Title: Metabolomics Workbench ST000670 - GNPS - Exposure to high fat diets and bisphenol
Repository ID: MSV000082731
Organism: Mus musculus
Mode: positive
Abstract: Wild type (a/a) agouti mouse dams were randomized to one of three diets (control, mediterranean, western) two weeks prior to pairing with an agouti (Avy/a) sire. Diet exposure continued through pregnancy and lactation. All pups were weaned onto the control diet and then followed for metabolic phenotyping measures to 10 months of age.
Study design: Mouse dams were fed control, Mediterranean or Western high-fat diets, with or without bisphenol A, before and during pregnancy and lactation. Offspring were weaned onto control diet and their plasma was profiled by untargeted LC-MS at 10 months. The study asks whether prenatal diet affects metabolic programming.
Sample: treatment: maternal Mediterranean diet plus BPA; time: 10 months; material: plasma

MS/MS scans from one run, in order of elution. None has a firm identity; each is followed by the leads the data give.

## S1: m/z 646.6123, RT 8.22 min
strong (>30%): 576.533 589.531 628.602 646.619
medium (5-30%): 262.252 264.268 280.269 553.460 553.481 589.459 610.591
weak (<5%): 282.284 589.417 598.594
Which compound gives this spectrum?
Composition C42H80NO3+; not identified further.
Annotated peaks: 262.252 = C18H32N+ | 264.268 = C18H34N+ | 576.533 = C37H70NO3+ | 610.591 = C42H76NO+ | 628.602 = C42H78NO2+ | 646.619 = precursor

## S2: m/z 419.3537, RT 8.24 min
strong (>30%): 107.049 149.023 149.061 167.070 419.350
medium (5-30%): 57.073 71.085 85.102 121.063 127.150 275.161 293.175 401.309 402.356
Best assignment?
Composition C27H47O3+; not identified further. Possibly formed in the source.
Annotated peaks: 71.085 = C5H11+ | 85.102 = C6H13+ | 107.049 = C7H7O+ | 149.061 = C9H9O2+ | 167.070 = C9H11O3+ | 419.350 = precursor

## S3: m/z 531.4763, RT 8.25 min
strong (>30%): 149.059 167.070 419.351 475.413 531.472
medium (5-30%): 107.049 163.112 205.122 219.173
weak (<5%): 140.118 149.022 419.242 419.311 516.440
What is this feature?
[M+H]+ of C35H62O3; probably Irganox 1076, CCCCCCCCCCCCCCCCCCOC(=O)CCc1cc(C(C)(C)C)c(O)c(C(C)(C)C)c1 or a near isomer.
Annotated peaks: 107.049 = C7H7O+ | 149.059 = C9H9O2+ | 163.112 = C11H15O+ | 167.070 = C9H11O3+ | 205.122 = C13H17O2+ | 219.173 = C15H23O+ | 419.351 = C27H47O3+ | 475.413 = C31H55O3+ | 531.472 = precursor
Ranked candidates for C35H62O3 [M+H]+: Irganox 1076, CCCCCCCCCCCCCCCCCCOC(=O)CCc1cc(C(C)(C)C)c(O)c(C(C)(C)C)c1 0.76 | other 0.24

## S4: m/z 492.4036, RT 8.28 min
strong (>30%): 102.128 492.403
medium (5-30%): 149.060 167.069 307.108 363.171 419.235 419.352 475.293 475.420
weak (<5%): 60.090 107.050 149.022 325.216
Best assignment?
Ion formula probably C30H54NO4+. A better scan would help confirm this.
Annotated peaks: 102.128 = C6H16N+ | 107.050 = C7H7O+ | 149.060 = C9H9O2+ | 419.352 = C27H47O3+ | 492.403 = precursor

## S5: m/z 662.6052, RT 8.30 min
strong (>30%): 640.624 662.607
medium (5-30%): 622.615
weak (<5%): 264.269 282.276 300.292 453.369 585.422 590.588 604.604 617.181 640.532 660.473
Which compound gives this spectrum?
Composition C40H81NNaO4+; not identified further. This ion alone may not settle the call.

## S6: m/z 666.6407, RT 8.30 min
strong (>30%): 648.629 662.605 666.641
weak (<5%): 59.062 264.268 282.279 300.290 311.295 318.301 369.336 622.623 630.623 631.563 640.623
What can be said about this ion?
Composition C42H84NO4+; not identified further.
Annotated peaks: 264.268 = C18H34N+ | 282.279 = C18H36NO+ | 300.290 = C18H38NO2+ | 311.295 = C20H39O2+ | 318.301 = C18H40NO3+ | 369.336 = C23H45O3+ | 630.623 = C42H80NO2+ | 640.623 = C40H82NO4+ | 648.629 = C42H82NO3+ | 666.641 = precursor

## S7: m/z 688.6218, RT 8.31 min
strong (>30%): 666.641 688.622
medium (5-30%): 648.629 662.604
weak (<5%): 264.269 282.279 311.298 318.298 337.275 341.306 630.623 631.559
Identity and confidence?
Composition C42H83NNaO4+; not identified further. This ion alone may not settle the call.

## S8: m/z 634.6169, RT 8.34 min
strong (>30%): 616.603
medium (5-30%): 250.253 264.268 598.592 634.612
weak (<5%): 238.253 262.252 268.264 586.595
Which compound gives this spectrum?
C41H80NO3+; most likely C41H79NO3 as [M+H]+. No structure assigned. Class: Sphingolipids.
Annotated peaks: 250.253 = C17H32N+ | 262.252 = C18H32N+ | 264.268 = C18H34N+ | 598.592 = C41H76NO+ | 616.603 = C41H78NO2+ | 634.612 = precursor

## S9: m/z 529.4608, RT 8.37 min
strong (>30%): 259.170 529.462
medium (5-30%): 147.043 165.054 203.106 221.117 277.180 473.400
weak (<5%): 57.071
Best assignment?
Tentatively CCCCCCCCCCCCCCCCCCOC(=O)C=Cc1cc(C(C)(C)C)c(O)c(C(C)(C)C)c1 or a related isomer (C35H60O3, [M+H]+). Class: Fatty Acyls.
Annotated peaks: 147.043 = C9H7O2+ | 165.054 = C9H9O3+ | 203.106 = C13H15O2+ | 221.117 = C13H17O3+ | 259.170 = C17H23O2+ | 277.180 = C17H25O3+ | 473.400 = C31H53O3+ | 529.462 = precursor
Ranked candidates for C35H60O3 [M+H]+: CCCCCCCCCCCCCCCCCCOC(=O)C=Cc1cc(C(C)(C)C)c(O)c(C(C)(C)C)c1 0.69 | other 0.31

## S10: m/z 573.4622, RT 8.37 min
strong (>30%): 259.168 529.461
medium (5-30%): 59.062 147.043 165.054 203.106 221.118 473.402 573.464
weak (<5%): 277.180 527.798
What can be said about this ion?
Ranked ion formulas (unconfirmed): C35H61N2O4+ (90% of fragment height). If C35H61N2O4+: main product ions: 277.180 C17H25O3+, 259.168 C17H23O2+, 221.118 C13H17O3+, 203.106 C13H15O2+, 165.054 C9H9O3+, 147.043 C9H7O2+.

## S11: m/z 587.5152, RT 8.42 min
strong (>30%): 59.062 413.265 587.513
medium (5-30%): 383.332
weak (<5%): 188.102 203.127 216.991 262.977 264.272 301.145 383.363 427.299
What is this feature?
Ion formula probably C37H67N2O3+. This ion alone may not settle the call. Much of the strong signal is not assigned to this ion.

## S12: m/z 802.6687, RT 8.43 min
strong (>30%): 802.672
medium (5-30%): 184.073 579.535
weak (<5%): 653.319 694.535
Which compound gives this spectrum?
Ion formula probably C46H93NO7P+.
Annotated peaks: 184.073 = C5H15NO4P+ | 579.535 = C37H71O4+ | 802.672 = precursor

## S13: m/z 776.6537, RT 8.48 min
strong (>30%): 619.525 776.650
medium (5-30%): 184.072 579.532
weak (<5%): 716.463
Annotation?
Ion formula probably C44H91NO7P+. A better scan would help confirm this.

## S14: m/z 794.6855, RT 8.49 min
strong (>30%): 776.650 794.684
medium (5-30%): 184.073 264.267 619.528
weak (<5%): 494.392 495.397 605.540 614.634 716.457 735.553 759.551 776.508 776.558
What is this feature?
Likely the lipid HexCer 42:1;O2 (C48H93NO8, [M+H-H2O]+).
Annotated peaks: 184.073 = C9H12O4+• | 619.528 = C39H71O5+ | 776.650 = C48H88O7+• | 794.684 = precursor

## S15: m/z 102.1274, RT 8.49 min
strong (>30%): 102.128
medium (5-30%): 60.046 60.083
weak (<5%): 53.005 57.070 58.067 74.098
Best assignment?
Ion formula probably C6H16N+.

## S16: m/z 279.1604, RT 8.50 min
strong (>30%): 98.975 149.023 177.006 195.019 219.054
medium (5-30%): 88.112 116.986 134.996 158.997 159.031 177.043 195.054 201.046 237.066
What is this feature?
C16H23O4+; most likely C16H22O4 as [M+H]+. No structure assigned. Much of the strong signal is not assigned to this ion.

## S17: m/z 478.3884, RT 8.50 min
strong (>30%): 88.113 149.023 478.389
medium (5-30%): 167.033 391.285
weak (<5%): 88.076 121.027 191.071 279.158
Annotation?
Ion formula probably C29H52NO4+.
Annotated peaks: 88.113 = C5H14N+ | 149.023 = C8H5O3+ | 167.033 = C8H7O4+ | 391.285 = C24H39O4+ | 478.389 = precursor

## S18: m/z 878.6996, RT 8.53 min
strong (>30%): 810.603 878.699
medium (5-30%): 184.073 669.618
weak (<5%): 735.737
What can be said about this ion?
Ion formula probably C52H97NO7P+.

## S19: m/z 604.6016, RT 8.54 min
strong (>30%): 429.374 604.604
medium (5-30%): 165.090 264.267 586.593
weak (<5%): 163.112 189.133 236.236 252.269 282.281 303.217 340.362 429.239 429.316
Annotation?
Composition C40H78NO2+; not identified further.
Annotated peaks: 163.112 = C11H15O+ | 165.090 = C10H13O2+ | 236.236 = C16H30N+ | 252.269 = C17H34N+ | 264.267 = C18H34N+ | 282.281 = C18H36NO+ | 586.593 = C40H76NO+ | 604.604 = precursor

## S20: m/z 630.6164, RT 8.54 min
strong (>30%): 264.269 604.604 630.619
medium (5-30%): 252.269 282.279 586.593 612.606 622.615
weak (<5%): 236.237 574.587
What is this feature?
Ion formula probably C42H80NO2+. A better scan would help confirm this.
Annotated peaks: 252.269 = C17H34N+ | 264.269 = C18H34N+ | 282.279 = C18H36NO+ | 586.593 = C40H76NO+ | 604.604 = C40H78NO2+ | 612.606 = C42H78NO+ | 630.619 = precursor

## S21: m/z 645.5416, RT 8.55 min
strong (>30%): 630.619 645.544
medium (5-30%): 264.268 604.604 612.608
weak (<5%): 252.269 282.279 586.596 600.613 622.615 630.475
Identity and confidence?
Composition C39H74NaO5+; not identified further. This ion alone may not settle the call.

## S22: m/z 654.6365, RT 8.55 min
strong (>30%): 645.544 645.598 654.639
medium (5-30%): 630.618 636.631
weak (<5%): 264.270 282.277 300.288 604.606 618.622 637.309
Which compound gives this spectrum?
Reads as inorganic or metal-containing ion.

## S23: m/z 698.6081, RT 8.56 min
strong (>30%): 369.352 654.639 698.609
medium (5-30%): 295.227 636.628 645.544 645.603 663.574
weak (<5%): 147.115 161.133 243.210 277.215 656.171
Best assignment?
C45H80NO4+; most likely C45H76O4 as [M+NH4]+. No structure assigned.
Annotated peaks: 295.227 = C18H31O3+ | 369.352 = C27H45+ | 663.574 = C45H75O3+ | 698.609 = precursor

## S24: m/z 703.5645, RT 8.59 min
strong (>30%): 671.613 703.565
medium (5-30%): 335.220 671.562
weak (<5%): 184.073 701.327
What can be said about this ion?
Ion formula probably C45H76NaO4+. A better scan would help confirm this.

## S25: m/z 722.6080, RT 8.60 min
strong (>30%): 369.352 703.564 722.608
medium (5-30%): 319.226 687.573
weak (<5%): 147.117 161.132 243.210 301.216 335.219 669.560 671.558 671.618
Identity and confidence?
C47H80NO4+; most likely C47H76O4 as [M+NH4]+. No structure assigned.
Annotated peaks: 319.226 = C20H31O3+ | 369.352 = C27H45+ | 687.573 = C47H75O3+ | 722.608 = precursor

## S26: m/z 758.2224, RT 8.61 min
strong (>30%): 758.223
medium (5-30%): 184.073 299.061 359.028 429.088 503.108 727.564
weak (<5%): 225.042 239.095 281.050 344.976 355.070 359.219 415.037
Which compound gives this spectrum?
Reads as siloxane background ion.

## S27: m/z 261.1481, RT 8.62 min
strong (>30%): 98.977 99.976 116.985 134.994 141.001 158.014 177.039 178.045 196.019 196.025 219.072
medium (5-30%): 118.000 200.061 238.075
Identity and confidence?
Ion formula probably C16H21O3+. A better scan would help confirm this. Much of the strong signal is not assigned to this ion.

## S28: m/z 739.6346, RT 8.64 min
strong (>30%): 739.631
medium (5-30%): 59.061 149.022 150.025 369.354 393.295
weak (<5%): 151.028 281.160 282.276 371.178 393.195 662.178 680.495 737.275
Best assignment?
Ion formula probably C47H83N2O4+. This ion alone may not settle the call.

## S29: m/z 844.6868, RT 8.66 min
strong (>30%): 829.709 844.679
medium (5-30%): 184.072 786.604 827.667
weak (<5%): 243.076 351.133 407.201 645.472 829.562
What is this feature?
Composition C48H95NO8P+; not identified further.
